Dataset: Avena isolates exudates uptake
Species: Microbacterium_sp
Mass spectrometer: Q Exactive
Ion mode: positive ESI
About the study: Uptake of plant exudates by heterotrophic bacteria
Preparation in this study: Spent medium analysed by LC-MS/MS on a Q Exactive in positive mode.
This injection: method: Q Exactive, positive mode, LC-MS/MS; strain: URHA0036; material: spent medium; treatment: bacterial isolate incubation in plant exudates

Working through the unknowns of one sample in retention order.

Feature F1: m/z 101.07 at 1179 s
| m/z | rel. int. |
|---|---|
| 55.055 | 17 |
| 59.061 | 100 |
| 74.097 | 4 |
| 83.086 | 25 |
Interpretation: By mass alone: 59.061 C2H7N2+. No confident formula. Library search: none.

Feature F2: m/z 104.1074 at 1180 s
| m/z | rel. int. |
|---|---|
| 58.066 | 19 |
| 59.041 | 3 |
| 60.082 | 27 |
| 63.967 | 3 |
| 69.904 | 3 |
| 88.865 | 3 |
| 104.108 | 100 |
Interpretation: By mass alone: 60.082 C3H10N+, 58.066 C3H8N+. No confident formula. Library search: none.

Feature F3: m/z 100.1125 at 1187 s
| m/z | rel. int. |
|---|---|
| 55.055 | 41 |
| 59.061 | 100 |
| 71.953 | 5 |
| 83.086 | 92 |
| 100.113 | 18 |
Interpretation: By mass alone: 83.086 C6H11+, 55.055 C4H7+. No confident formula. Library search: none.

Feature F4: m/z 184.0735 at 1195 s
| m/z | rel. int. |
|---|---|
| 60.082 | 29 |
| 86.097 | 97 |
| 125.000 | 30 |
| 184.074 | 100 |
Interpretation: By mass alone: 86.097 C5H12N+, 60.082 C3H10N+. No confident formula. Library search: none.

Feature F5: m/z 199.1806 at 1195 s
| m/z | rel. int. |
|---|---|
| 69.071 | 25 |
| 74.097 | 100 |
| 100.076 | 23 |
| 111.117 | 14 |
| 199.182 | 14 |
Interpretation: By mass alone: 111.117 C8H15+, 74.097 C4H12N+, 69.071 C5H9+. No confident formula. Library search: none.

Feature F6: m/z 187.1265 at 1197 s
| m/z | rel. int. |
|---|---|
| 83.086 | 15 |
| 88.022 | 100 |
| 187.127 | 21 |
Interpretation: By mass alone: 83.086 C6H11+. No confident formula. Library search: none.

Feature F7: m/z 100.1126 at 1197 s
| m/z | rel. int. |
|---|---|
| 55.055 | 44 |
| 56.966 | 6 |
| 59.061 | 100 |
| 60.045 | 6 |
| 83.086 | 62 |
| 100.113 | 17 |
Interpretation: By mass alone: 83.086 C6H11+, 55.055 C4H7+. No confident formula. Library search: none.

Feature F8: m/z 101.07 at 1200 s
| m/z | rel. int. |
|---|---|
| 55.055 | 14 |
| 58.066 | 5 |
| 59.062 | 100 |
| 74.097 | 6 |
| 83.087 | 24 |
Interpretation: By mass alone: 59.062 C2H7N2+. No confident formula. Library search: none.

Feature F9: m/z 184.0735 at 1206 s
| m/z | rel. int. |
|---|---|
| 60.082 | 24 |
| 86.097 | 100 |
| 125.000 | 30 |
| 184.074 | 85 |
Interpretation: By mass alone: 86.097 C5H12N+, 60.082 C3H10N+. No confident formula. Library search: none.

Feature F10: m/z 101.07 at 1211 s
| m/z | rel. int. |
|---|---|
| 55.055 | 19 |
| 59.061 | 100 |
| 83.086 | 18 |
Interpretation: By mass alone: 59.061 C2H7N2+. No confident formula. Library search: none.

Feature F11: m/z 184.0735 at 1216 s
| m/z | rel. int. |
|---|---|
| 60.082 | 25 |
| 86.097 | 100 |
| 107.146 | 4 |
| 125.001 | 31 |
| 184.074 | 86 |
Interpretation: By mass alone: 86.097 C5H12N+, 60.082 C3H10N+. No confident formula. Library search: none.

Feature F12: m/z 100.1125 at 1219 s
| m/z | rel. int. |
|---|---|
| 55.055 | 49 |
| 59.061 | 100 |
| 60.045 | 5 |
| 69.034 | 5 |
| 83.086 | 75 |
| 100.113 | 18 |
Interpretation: By mass alone: 83.086 C6H11+, 55.055 C4H7+. No confident formula. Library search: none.

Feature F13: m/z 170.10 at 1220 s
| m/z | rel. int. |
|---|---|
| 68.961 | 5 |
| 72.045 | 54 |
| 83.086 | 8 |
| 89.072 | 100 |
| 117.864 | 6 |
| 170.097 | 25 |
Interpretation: By mass alone: 83.086 C6H11+. No confident formula. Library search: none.

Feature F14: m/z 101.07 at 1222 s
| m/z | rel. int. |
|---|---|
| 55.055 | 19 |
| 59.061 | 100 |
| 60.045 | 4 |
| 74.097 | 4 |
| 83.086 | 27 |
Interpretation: By mass alone: 59.061 C2H7N2+. No confident formula. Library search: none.

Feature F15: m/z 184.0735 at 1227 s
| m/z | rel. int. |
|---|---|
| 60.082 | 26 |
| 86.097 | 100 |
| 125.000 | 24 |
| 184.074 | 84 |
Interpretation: By mass alone: 86.097 C5H12N+, 60.082 C3H10N+. No confident formula. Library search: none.

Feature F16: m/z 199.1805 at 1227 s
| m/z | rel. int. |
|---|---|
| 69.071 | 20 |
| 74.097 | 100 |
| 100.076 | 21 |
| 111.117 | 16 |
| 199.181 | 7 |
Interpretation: By mass alone: 111.117 C8H15+, 74.097 C4H12N+, 69.071 C5H9+. No confident formula. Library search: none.

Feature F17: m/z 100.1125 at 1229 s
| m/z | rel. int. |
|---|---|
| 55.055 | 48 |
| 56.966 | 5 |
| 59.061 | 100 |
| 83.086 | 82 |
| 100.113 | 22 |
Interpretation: By mass alone: 83.086 C6H11+, 55.055 C4H7+. No confident formula. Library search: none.

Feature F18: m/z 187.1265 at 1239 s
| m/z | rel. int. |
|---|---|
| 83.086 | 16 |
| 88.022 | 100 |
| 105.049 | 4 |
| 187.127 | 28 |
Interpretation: By mass alone: 83.086 C6H11+. No confident formula. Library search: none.

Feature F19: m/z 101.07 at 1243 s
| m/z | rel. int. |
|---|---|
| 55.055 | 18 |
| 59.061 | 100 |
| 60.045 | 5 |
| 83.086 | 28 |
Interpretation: By mass alone: 59.061 C2H7N2+. No confident formula. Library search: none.

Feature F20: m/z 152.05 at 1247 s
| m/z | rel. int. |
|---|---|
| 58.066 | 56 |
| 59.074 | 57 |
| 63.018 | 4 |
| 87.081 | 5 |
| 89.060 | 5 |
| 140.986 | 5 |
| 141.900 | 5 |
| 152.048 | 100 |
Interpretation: By mass alone: 89.060 C4H9O2+, 58.066 C3H8N+. No confident formula. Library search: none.

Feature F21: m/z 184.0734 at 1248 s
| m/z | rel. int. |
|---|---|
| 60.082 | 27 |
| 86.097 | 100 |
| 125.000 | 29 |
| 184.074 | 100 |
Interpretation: By mass alone: 86.097 C5H12N+, 60.082 C3H10N+. No confident formula. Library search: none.

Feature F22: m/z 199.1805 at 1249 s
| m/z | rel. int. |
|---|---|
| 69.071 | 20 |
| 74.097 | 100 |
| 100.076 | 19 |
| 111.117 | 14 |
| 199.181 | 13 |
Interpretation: By mass alone: 111.117 C8H15+, 74.097 C4H12N+, 69.071 C5H9+. No confident formula. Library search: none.

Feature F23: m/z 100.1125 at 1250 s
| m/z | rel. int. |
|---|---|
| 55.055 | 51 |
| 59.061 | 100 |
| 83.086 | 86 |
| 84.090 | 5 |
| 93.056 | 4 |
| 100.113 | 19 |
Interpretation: By mass alone: 83.086 C6H11+, 55.055 C4H7+. No confident formula. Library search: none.

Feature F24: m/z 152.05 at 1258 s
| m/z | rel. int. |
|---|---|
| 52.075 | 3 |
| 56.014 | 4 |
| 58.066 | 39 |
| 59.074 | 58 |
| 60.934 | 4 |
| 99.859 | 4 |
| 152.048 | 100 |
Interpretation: By mass alone: 58.066 C3H8N+. No confident formula. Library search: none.

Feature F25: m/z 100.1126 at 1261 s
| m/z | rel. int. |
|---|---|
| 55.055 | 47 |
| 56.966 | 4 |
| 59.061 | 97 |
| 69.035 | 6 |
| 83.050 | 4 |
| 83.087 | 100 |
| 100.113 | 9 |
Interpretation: By mass alone: 83.087 C6H11+, 55.055 C4H7+. No confident formula. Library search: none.

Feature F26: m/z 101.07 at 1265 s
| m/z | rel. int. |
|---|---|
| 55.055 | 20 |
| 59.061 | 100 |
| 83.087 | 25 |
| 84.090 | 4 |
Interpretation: By mass alone: 59.061 C2H7N2+. No confident formula. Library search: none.

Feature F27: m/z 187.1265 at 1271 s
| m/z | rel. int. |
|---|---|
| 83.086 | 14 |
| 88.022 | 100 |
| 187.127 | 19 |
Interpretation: By mass alone: 83.086 C6H11+. No confident formula. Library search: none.

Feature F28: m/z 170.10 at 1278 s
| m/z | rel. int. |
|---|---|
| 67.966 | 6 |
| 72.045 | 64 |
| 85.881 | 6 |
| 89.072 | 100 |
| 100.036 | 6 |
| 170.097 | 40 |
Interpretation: No confident formula. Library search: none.

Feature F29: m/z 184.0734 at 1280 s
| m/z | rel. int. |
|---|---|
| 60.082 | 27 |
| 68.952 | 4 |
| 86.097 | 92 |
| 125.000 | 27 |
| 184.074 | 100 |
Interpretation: By mass alone: 86.097 C5H12N+, 60.082 C3H10N+. No confident formula. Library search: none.
